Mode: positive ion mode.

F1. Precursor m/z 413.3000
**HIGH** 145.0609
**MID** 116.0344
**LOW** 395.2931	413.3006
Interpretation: Composition C22H41N2O5+; not identified further. A better scan would help confirm this. Confidence 0.93. RT 378 s.
Peak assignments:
- 413.3006 precursor
- 145.0609 C5H9N2O3+
- 116.0344 C4H6NO3+

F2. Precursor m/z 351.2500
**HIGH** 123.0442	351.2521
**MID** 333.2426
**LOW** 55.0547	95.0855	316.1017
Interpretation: Ion formula probably C19H36NaO4+. A better scan would help confirm this. Confidence 0.66. RT 379 s.
Peak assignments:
- 351.2521 precursor
- 123.0442 C7H7O2+
- 95.0855 C7H11+
- 55.0547 C4H7+

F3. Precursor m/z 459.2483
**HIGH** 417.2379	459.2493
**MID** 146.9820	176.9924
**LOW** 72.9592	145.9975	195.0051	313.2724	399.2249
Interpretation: Ion C21H41NaO7P+, likely [M+Na]+ of C21H41O7P; structure open. Likely class: Glycerophospholipids. A better scan would help confirm this. Confidence 0.72. RT 379 s.
Peak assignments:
- 459.2493 precursor
- 417.2379 C19H39NaO6P+ (loss of C2H2O)
- 176.9924 C3H7NaO5P+
- 146.9820 C2H5NaO4P+
Ranked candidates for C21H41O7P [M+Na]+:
- C=COP(=O)(O)OCC(O)COC(=O)CCCCCCCCCCCCCCC, p=18%
- CCCCCCCCCCCCCCCC(=O)OCC(O)COP1(=O)OCCO1 (in silico), p=7%
- none of these, p=75%

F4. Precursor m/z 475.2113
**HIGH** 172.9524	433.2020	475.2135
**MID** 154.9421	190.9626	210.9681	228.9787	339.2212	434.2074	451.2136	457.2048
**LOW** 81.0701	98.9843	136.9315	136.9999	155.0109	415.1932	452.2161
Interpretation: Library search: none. Formula: undetermined. Neutral losses: C2H2O to 433.2020. Fragments with one fitting formula: 81.0701 C6H9+. RT 380 s.

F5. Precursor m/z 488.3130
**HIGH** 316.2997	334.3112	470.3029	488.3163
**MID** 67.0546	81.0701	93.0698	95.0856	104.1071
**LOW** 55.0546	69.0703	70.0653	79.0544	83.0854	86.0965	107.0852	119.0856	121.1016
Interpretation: Ion C25H47NO6P+, likely [M+H]+ of C25H46NO6P; structure open. Confidence 0.85. RT 381 s.
Peak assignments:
- 488.3163 precursor
- 470.3029 C25H45NO5P+ (loss of H2O)
- 334.3112 C22H40NO+ (loss of C3H7O5P)
- 316.2997 C22H38N+ (loss of C3H9O6P)
- 121.1016 C9H13+
- 119.0856 C9H11+
- 107.0852 C8H11+
- 104.1071 C5H14NO+
- 95.0856 C7H11+
- 93.0698 C7H9+
- 86.0965 C5H12N+
- 83.0854 C6H11+
- 81.0701 C6H9+
- 79.0544 C6H7+
- 70.0653 C4H8N+
- 69.0703 C5H9+
- 67.0546 C5H7+
- 55.0546 C4H7+
Ranked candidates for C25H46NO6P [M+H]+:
- CCCCCC=CCC=CCC=CCC=CCCCCNCCOP(=O)(O)OCC(O)CO (in silico), p=14%
- CCCCCC=CCC=CCCCCCCCCC#COCC(O)COP(=O)(O)OCCN, p=6%
- none of these, p=80%

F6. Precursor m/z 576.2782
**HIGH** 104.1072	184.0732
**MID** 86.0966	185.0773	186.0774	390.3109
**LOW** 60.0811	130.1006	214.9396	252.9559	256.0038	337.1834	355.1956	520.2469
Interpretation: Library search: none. Formula: undetermined. Fragments with one fitting formula: 104.1072 C5H14NO+, 86.0966 C5H12N+, 60.0811 C3H10N+. Often a marker: 104.1072 (choline); isomers are possible. RT 382 s.

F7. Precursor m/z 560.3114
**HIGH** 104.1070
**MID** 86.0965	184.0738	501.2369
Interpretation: Likely the lipid LPC 18:1 (C26H52NO7P, [M+K]+). Confidence 0.88. RT 383 s.
Peak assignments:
- 501.2369 C23H43KO7P+ (loss of C3H9N)
- 104.1070 C5H14NO+
- 86.0965 C5H12N+

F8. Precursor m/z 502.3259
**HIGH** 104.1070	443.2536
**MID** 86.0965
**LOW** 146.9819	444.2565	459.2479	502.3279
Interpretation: Ion C24H50NNaO6P+, likely [M+Na]+ of C24H50NO6P; structure open. Likely class: Glycerophospholipids. Confidence 1.00. RT 383 s.
Peak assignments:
- 502.3279 precursor
- 443.2536 C21H41NaO6P+ (loss of C3H9N)
- 104.1070 C5H14NO+
- 86.0965 C5H12N+

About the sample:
Organism: Mus musculus
MS platform: Q Exactive
This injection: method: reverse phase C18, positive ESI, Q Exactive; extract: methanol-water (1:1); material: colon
Study: ABX 3D Mouse Plates 1-16
Accession: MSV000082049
